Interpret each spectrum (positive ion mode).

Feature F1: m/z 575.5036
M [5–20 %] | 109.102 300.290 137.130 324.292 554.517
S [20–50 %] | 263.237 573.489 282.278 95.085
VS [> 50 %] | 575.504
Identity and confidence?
Ion formula probably C37H67O4+. Retention time: 639 s.

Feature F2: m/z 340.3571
M [5–20 %] | 88.076 [C4H10NO+] 338.346
VS [> 50 %] | 340.357 [C22H46NO+ precursor]
Which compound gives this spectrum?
Ion C22H46NO+, likely [M+H]+ of C22H45NO; structure open. (p = 0.82). Retention time: 602 s.
Possible structures for C22H45NO [M+H]+ (probability): 4-octadecylmorpholine, CCCCCCCCCCCCCCCCCCN1CCOCC1, p=0.13; something else, p=0.87

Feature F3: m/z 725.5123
M [5–20 %] | 722.479 148.997 596.471 183.040 601.511 263.238
S [20–50 %] | 597.490 600.508 598.494
VS [> 50 %] | 599.504 [C39H67O4+]
Which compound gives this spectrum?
Ion C41H74O8P+, likely [M+H]+ of C41H73O8P; structure open. (p = 0.94). Retention time: 631 s.
Possible structures for C41H73O8P [M+H]+ (probability): CCCCCC=CCC=CCCCCCCCC(=O)OCC(COP(=O)(O)OCC)OC(=O)CCCCCCCC=CCC=CCCCCC, p=0.30; CCC=CCC=CCC=CCCCCCCCCCC(=O)OC(COC(=O)CCCCCCCC=CCCCCCC)COP(=O)(O)OCC, p=0.09; something else, p=0.61

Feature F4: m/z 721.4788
M [5–20 %] | 337.273 [C21H37O3+] 574.491
S [20–50 %] | 597.484 [C37H66NaO4+] 596.476 573.494 600.507
VS [> 50 %] | 148.997 [C2H7NaO4P+] 599.504 595.470 721.479
Which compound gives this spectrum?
Ion C39H71NaO8P+, likely [M+Na]+ of C39H71O8P; structure open. Class: Glycerophospholipids. (p = 0.87). Retention time: 621 s.
Possible structures for C39H71O8P [M+Na]+ (probability): CCC=CCC=CCC=CCCCCCCCC(=O)OC(COC(=O)CCCCCCCCCCCCCCC)COP(=O)(O)OCC, p=0.30; CCCCCC=CCCCCCCCC(=O)OCC(COP(=O)(O)OCC)OC(=O)CCCCCCCC=CCC=CCCCCCC, p=0.05; CCC=CCC=CCC=CCCCCCCCCCC(=O)OC(COC(=O)CCCCCCCCCCCCC)COP(=O)(O)OCC, p=0.04; something else, p=0.61

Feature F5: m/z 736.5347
W [≤ 5 %] | 613.518 [C40H69O4+] 148.996 587.514 609.474 [C39H63NO4+•] 614.524 175.134 [C12H17N+•] 610.491 [C40H66O4+•]
VS [> 50 %] | 736.534 [C42H74NO9+ precursor]
What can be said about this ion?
Ion formula probably C42H74NO9+. A better scan would help confirm this. (p = 0.70). Retention time: 602 s.

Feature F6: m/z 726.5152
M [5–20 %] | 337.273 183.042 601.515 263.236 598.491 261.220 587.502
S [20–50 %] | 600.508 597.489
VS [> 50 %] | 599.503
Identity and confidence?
[M+H]+ of C41H73O8P; a weak lead is CCC=CCC=CCC=CCCCCCC(=O)OC(COC(=O)CCCCCCCCCC=CCCCCCCCC)COP(=O)(O)OCC or something close to it. What was isolated is the M+1 isotope of that ion. (p = 0.51). Retention time: 615 s.

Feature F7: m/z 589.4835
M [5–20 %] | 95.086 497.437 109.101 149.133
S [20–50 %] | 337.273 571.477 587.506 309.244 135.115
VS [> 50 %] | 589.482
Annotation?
The ion is C37H65O5+. A better scan would help confirm this. Retention time: 627 s.

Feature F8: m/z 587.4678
M [5–20 %] | 123.117 [C9H15+] 121.101 [C9H13+] 337.272 [C21H37O3+] 261.219 147.116 [C11H15+]
S [20–50 %] | 569.458 309.243 [C19H33O3+] 335.258 [C21H35O3+] 135.117 [C10H15+]
VS [> 50 %] | 587.469 [C37H63O5+ precursor]
Identity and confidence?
The ion is C37H63O5+. Class: Glycerolipids. (p = 0.98). Retention time: 607 s.

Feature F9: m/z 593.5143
M [5–20 %] | 338.277 263.236 [C18H31O+] 576.509 109.100 [C8H13+] 245.225 [C18H29+] 95.086 [C7H11+]
S [20–50 %] | 314.277 575.503 [C37H67O4+ loss of H2O]
VS [> 50 %] | 313.273 [C19H37O3+] 337.274 [C21H37O3+]
Which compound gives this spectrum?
Ion formula probably C37H69O5+. Retention time: 637 s.

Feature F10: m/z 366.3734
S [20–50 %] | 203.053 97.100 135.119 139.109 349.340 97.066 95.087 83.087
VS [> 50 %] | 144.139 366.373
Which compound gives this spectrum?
The ion is C24H48NO+. A better scan would help confirm this. Retention time: 621 s.

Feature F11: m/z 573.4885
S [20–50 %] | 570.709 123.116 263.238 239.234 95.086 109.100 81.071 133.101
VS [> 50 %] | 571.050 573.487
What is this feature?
Ion formula probably C37H65O4+. Retention time: 636 s.

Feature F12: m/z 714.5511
M [5–20 %] | 280.264 [C18H34NO+] 517.482 696.541 [C40H74NO8+ loss of H2O] 587.504 [C38H67O4+] 250.252 [C17H32N+] 504.475 [C33H62NO2+]
S [20–50 %] | 516.478 [C34H62NO2+] 263.256 534.489 [C34H64NO3+]
VS [> 50 %] | 262.253 [C18H32N+]
Best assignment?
Tentatively the lipid HexCer 34:2;O3 (C40H75NO9, [M+H]+). (p = 0.52). Retention time: 599 s.

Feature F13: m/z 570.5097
M [5–20 %] | 263.243 281.267 272.259 [C16H34NO2+] 250.253 [C17H32N+]
S [20–50 %] | 553.502 534.489 [C34H64NO3+ loss of 2 H2O]
VS [> 50 %] | 552.499 [C34H66NO4+ loss of H2O] 280.263 [C18H34NO+] 262.252 [C18H32N+] 298.274 [C18H36NO2+]
Best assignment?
Ion C34H68NO5+, likely [M+H]+ of C34H67NO5; structure open. (p = 0.99). Retention time: 622 s.

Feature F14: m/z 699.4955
M [5–20 %] | 313.274 [C19H37O3+] 261.221 [C18H29O+] 575.497 599.505 [C39H67O4+ loss of H5O4P] 183.041 [C5H12O5P+] 335.259 [C21H35O3+] 571.472 [C37H63O4+] 95.086 [C7H11+]
S [20–50 %] | 574.491
VS [> 50 %] | 573.488 [C37H65O4+]
What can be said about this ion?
[M+H]+ of C39H71O8P; a weak lead is CCC=CCC=CCC=CCCCCCCCC(=O)OC(COC(=O)CCCCCCCCCCCCCCC)COP(=O)(O)OCC or something close to it. Class: Glycerophospholipids. (p = 0.66). Retention time: 625 s.
Possible structures for C39H71O8P [M+H]+ (probability): CCC=CCC=CCC=CCCCCCCCC(=O)OC(COC(=O)CCCCCCCCCCCCCCC)COP(=O)(O)OCC, p=0.66; CCC=CCC=CCC=CCCCCCCCC(=O)OCC(COP(=O)(O)OCC)OC(=O)CCCCCCCCCCCCCCC (in silico), p=0.04; something else, p=0.30

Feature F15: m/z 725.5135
M [5–20 %] | 596.474 722.483 148.998 598.486 601.513 183.041 [C5H12O5P+] 263.237 [C18H31O+]
S [20–50 %] | 600.507 597.488 [C39H65O4+]
VS [> 50 %] | 599.503 [C39H67O4+]
What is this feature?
[M+H]+ of C41H73O8P; a weak lead is CCCCCC=CCC=CCCCCCCCC(=O)OCC(COP(=O)(O)OCC)OC(=O)CCCCCCCC=CCC=CCCCCC or something close to it. (p = 0.52). Retention time: 594 s.
Possible structures for C41H73O8P [M+H]+ (probability): CCCCCC=CCC=CCCCCCCCC(=O)OCC(COP(=O)(O)OCC)OC(=O)CCCCCCCC=CCC=CCCCCC, p=0.52; CCC=CCC=CCC=CCCCCCCCCCC(=O)OC(COC(=O)CCCCCCCC=CCCCCCC)COP(=O)(O)OCC, p=0.07; CCCCC=CCC=CCCCCCCCC(=O)OCC(COP(=O)(O)OCC)OC(=O)CCCCCCCC=CCC=CCCCCCC, p=0.03; something else, p=0.38

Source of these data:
Source given for the study: food metagenome
MS platform: maXis
Study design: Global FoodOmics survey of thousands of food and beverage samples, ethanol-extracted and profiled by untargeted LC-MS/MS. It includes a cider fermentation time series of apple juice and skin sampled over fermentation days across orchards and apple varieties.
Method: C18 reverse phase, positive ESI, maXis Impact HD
Material: food
Dataset: GFOP - Food - Plate1-26;28
